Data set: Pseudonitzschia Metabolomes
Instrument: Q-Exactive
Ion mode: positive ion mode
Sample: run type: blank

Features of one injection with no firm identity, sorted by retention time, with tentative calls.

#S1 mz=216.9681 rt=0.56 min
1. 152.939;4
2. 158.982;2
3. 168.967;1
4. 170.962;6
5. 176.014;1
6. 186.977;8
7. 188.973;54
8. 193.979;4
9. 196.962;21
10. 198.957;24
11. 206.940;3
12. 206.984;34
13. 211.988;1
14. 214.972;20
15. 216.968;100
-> Reads as inorganic or metal-containing ion.

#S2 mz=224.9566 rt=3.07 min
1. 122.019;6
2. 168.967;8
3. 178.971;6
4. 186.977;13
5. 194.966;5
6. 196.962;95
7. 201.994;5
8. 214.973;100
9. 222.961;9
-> Reads as inorganic or metal-containing ion.

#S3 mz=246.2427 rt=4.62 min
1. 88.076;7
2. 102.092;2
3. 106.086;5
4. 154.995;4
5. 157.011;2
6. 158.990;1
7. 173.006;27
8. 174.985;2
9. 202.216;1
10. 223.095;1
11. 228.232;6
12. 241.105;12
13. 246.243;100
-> Ion formula C14H32NO2+; adduct and structure open.

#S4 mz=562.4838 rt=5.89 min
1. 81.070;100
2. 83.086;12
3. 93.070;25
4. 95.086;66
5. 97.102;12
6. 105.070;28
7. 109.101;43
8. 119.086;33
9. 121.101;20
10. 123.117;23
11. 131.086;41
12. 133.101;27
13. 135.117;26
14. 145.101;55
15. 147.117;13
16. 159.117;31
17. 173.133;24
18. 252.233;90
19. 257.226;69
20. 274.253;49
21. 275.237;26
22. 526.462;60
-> Tentatively the lipid Cer 35:4;O3 (C35H63NO4, [M+H]+).
Assigned peaks: 81.070 = C6H9+ | 83.086 = C6H11+ | 93.070 = C7H9+ | 95.086 = C7H11+ | 97.102 = C7H13+ | 105.070 = C8H9+ | 109.101 = C8H13+ | 119.086 = C9H11+ | 121.101 = C9H13+ | 123.117 = C9H15+ | 131.086 = C10H11+ | 133.101 = C10H13+ | 135.117 = C10H15+ | 145.101 = C11H13+ | 147.117 = C11H15+ | 159.117 = C12H15+ | 173.133 = C13H17+ | 252.233 = C16H30NO+ | 257.226 = C19H29+ | 274.253 = C19H32N+ | 275.237 = C19H31O+ | 526.462 = C35H60NO2+ loss of 2 H2O

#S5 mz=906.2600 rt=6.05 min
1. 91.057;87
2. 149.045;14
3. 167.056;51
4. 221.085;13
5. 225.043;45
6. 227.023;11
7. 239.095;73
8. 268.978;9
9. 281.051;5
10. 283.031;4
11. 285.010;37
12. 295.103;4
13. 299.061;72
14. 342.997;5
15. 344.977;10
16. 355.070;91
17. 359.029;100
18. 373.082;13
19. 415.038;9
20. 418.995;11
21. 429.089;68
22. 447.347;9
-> Reads as siloxane background ion.

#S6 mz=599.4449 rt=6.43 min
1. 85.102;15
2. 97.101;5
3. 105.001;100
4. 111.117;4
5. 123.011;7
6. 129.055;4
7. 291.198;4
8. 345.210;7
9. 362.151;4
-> Formula: undetermined. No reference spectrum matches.

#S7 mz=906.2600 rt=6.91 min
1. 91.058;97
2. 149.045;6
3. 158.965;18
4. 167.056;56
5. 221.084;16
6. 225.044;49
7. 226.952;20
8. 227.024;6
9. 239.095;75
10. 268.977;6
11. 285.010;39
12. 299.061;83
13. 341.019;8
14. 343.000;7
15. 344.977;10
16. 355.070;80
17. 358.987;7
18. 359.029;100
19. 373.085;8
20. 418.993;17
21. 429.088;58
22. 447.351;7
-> Reads as siloxane background ion.

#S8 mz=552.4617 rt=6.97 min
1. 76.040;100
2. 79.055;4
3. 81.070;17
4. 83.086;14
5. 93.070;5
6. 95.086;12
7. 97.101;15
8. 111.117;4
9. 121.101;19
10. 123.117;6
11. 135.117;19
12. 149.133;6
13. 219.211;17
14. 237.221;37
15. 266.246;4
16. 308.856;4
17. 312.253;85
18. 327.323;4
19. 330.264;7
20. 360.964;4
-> Ion C33H62NO5+, likely [M+H]+ of C33H61NO5; structure open. Likely class: Carboxylic acids and derivatives.
Candidates for C33H61NO5 [M+H]+, with the chance of each: CC(C)CCCCCCCC=CCCC(=O)OC(CCCCCCCCCCC(C)C)CC(=O)NCC(=O)O: 18% | 2-[8-[(Z)-pentadec-9-enoyl]oxyhexadecanoylamino]acetic acid, CCCCCC=CCCCCCCCC(=O)OC(CCCCCCCC)CCCCCCC(=O)NCC(=O)O: 6% | 2-[8-[(Z)-hexadec-9-enoyl]oxypentadecanoylamino]acetic acid, CCCCCCC=CCCCCCCCC(=O)OC(CCCCCCC)CCCCCCC(=O)NCC(=O)O: 3% | none of these: 73%
Assigned peaks: 76.040 = C2H6NO2+ | 81.070 = C6H9+ | 83.086 = C6H11+ | 93.070 = C7H9+ | 95.086 = C7H11+ | 97.101 = C7H13+ | 111.117 = C8H15+ | 121.101 = C9H13+ | 123.117 = C9H15+ | 135.117 = C10H15+ | 149.133 = C11H17+ | 219.211 = C16H27+ | 237.221 = C16H29O+ | 312.253 = C18H34NO3+ | 330.264 = C18H36NO4+

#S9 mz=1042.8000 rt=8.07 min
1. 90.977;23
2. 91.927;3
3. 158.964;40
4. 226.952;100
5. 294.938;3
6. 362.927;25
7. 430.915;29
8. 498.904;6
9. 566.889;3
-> Probably not a sample metabolite as such: salt cluster ion, C15H11O26F6Na14+.

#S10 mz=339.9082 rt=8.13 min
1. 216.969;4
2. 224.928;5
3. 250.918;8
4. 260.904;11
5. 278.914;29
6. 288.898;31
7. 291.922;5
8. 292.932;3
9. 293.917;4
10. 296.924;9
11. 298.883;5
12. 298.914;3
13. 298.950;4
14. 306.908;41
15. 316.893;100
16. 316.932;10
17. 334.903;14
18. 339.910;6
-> Reads as inorganic or metal-containing ion.
